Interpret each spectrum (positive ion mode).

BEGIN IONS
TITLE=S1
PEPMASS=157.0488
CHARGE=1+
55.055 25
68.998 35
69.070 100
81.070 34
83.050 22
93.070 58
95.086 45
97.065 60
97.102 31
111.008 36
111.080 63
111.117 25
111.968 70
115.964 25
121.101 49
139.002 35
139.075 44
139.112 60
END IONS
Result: Ion formula C7H9O4+; adduct and structure open. A better scan would help confirm this. Much of the strong signal is not assigned to this ion. Elutes at 4.7 min.

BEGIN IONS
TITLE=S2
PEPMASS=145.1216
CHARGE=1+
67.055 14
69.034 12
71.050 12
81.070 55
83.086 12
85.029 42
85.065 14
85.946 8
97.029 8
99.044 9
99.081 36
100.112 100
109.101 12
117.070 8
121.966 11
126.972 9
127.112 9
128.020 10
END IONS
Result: Assigned ions: 99.081 C6H11O+, 81.070 C6H9+, 67.055 C5H7+. Likely formula C8H16O2 ([M+H]+, ion C8H17O2+). Estimated probability 0.98. Elutes at 4.6 min.

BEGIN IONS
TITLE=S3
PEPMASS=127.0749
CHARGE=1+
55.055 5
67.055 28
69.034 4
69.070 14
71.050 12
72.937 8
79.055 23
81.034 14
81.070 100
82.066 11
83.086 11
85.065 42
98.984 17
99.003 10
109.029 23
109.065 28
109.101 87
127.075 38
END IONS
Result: Fragments: 109.065 C7H9O+, 85.065 C5H9O+, 81.070 C6H9+, 81.034 C5H5O+, 79.055 C6H7+, 67.055 C5H7+. Likely formula C7H10O2 ([M+H]+, ion C7H11O2+). Estimated probability 0.87. Elutes at 4.7 min.

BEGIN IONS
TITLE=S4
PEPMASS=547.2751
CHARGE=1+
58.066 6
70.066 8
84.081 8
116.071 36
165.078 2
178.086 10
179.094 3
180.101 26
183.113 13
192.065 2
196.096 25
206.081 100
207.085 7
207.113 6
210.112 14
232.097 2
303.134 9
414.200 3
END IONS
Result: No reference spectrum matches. Formula: undetermined. Fragments with one fitting formula: 116.071 C5H10NO2+, 84.081 C5H10N+, 70.066 C4H8N+. Elutes at 4.6 min.

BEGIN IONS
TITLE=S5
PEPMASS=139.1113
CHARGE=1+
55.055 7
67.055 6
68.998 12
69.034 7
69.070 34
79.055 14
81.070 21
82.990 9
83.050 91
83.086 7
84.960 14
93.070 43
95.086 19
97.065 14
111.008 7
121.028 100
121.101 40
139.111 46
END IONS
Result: Likely formula C9H14O ([M+H]+, ion C9H15O+). Estimated probability 0.75. Elutes at 4.7 min.
Structure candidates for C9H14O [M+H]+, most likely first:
  Isophorone, CC1=CC(=O)CC(C)(C)C1 (0.04)
  7-methylocta-1,6-dien-3-one, C=CC(=O)CCC=C(C)C (0.04)
  Trans,cis-2,6-Nonadienal, CCC=CCCC=CC=O (0.03)
  something else (0.89)

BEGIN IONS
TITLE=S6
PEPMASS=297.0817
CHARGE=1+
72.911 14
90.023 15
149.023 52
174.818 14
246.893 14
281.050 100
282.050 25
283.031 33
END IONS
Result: Likely siloxane background ion. Estimated probability 0.95. Elutes at 4.7 min.

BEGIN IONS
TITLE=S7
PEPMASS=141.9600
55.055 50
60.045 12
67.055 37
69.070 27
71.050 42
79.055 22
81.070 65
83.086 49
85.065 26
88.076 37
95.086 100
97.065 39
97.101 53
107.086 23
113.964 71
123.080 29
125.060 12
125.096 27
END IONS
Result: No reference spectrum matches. Formula: undetermined. Elutes at 4.8 min.

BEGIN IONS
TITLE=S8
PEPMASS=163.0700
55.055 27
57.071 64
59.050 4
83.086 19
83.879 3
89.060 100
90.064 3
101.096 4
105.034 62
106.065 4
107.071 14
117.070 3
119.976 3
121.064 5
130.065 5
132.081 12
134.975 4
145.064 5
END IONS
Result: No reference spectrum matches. Formula: undetermined. Fragments with one fitting formula: 107.071 C4H11O3+, 89.060 C4H9O2+. Possible markers: 89.060 (polyethylene glycol unit). Elutes at 4.7 min.

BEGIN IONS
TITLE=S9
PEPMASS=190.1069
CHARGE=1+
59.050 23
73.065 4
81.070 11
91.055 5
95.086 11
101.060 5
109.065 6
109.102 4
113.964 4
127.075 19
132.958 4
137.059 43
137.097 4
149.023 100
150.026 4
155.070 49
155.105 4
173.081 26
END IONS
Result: Likely formula C8H12O4 ([M+NH4]+, ion C8H16NO4+). Estimated probability 0.88. Elutes at 4.7 min.

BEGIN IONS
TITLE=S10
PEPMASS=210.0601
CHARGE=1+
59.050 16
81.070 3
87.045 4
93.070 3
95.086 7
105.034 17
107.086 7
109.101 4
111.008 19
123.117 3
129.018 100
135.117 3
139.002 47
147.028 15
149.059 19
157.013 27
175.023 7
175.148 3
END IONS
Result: Fragments: 157.013 C6H5O5+, 129.018 C5H5O4+. [M+NH4]+ of C6H8O7, probably Citric acid, O=C(O)CC(O)(CC(=O)O)C(=O)O. Likely class: Carboxylic acids and derivatives. Estimated probability 0.83. Elutes at 4.7 min.
Structure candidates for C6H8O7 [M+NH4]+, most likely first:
  Citric acid, O=C(O)CC(O)(CC(=O)O)C(=O)O (0.83)
  something else (0.17)

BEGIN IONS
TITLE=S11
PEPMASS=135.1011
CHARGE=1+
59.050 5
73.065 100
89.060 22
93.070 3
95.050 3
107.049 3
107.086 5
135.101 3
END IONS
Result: [M+H]+ of C6H14O3, probably 2-(2-Ethoxyethoxy)ethanol, CCOCCOCCO. Likely class: Organooxygen compounds. Estimated probability 0.80. Elutes at 4.8 min.
Structure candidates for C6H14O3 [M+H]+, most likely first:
  2-(2-Ethoxyethoxy)ethanol, CCOCCOCCO (0.80)
  something else (0.20)

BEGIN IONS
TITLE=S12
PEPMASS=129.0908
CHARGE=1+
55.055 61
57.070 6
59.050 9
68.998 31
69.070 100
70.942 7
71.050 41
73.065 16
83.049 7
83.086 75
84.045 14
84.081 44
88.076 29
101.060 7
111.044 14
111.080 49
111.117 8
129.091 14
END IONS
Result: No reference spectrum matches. Formula: undetermined. Neutral losses: H2O to 111.080, CH2O2 to 83.086, C2H4O2 to 69.070. Fragments with one fitting formula: 83.086 C6H11+, 69.070 C5H9+, 55.055 C4H7+. Elutes at 4.7 min.

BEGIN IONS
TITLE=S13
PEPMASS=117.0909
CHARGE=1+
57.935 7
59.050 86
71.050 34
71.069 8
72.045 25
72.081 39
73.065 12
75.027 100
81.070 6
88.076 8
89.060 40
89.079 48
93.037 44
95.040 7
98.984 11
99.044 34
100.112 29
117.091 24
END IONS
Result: Fragment formulas: 89.060 C4H9O2+, 59.050 C3H7O+. Ion formula C6H13O2+; adduct and structure open. Much of the strong signal is not assigned to this ion. Elutes at 4.7 min.

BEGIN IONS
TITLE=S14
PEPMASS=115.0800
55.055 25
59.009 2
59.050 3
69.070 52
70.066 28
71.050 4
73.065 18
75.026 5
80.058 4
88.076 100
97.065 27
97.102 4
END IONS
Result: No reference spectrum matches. Formula: undetermined. Elutes at 4.7 min.

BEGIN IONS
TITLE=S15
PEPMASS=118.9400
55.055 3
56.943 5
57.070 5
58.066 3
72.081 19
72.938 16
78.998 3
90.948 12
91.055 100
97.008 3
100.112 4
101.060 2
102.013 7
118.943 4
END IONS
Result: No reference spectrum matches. Formula: undetermined. Elutes at 4.6 min.

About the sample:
Organisms in the study include: Bacteria, Fungi
Acquired on: Q Exactive Plus
Setting: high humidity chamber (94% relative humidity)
Material: building material coupon swab
Dataset: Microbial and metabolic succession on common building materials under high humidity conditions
